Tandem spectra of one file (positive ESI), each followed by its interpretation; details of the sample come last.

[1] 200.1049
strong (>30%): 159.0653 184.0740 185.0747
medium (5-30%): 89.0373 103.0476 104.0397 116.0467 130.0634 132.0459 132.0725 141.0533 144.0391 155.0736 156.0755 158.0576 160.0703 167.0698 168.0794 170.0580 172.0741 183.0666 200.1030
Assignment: Neutral losses: C2H4 to 172.0741, CH4O to 168.0794, C3H6 to 158.0576. It comes off at 3.7 min.

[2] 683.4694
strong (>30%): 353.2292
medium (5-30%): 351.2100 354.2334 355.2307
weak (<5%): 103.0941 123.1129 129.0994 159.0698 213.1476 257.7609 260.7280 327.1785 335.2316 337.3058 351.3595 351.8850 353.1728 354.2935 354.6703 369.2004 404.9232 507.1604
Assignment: Tentative composition C36H68NaO10+. Confidence 0.52. It comes off at 5.0 min.
Peak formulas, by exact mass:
- m/z 355.2307 C16H35O8+

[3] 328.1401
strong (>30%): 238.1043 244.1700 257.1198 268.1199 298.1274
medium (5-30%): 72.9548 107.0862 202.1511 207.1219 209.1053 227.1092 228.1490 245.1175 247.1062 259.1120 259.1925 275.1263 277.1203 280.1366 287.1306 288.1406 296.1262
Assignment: Neutral losses: CH2O to 298.1274, CH4S to 280.1366, C2H4O2 to 268.1199. Fragments with one fitting formula: 107.0862 C8H11+. It comes off at 5.4 min.

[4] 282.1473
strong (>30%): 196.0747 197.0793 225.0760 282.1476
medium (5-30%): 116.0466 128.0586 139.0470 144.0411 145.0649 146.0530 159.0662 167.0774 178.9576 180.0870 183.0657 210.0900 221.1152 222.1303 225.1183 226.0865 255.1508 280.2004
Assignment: Tentative composition C18H20NO2+. It comes off at 6.0 min.

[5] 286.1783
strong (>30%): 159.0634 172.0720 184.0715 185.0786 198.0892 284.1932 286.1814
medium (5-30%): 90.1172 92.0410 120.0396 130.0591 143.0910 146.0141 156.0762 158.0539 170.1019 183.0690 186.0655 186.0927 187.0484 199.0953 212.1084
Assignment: No confident match or formula. It comes off at 6.2 min.

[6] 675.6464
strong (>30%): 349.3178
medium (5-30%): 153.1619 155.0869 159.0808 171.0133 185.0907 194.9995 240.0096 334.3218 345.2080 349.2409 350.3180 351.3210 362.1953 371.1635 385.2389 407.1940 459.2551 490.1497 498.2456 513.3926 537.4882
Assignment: Tentative composition C40H84N4NaO2+. Another ion of the same compound would help confirm this. Confidence 0.73. It comes off at 6.8 min.
Peak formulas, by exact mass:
- m/z 153.1619 C11H21+
- m/z 159.0808 C11H11O+
- m/z 334.3218 C21H40N3+
- m/z 350.3180 C21H40N3O+

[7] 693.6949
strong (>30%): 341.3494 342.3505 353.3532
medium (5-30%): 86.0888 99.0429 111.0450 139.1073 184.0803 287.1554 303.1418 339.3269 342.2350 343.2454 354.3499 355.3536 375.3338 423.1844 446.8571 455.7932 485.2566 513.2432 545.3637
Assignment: Fragments with one fitting formula: 111.0450 C6H7O2+. Tentative formulas, best first: C43H89N4O2+, score 0.09. It comes off at 6.9 min.

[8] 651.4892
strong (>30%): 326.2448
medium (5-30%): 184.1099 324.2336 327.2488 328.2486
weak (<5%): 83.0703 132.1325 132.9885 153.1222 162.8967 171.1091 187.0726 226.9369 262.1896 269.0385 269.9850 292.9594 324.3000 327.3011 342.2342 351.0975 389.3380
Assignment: Tentative composition C44H63N2O2+. Another ion of the same compound would help confirm this. Confidence 0.68. It comes off at 7.3 min.
Peak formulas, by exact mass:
- m/z 184.1099 C13H14N+
- m/z 324.2336 C22H30NO+
- m/z 326.2448 C22H32NO+

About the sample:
Source given for the study: Homo sapiens
Mass spectrometer: maXis
Preparation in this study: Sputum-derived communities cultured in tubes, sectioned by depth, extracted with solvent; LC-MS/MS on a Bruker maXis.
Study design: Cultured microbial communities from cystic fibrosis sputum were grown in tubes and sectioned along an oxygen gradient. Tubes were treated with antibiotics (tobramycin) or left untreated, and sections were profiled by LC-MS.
Material: sputum culture section
Dataset: 3D WinCF Tubes
MassIVE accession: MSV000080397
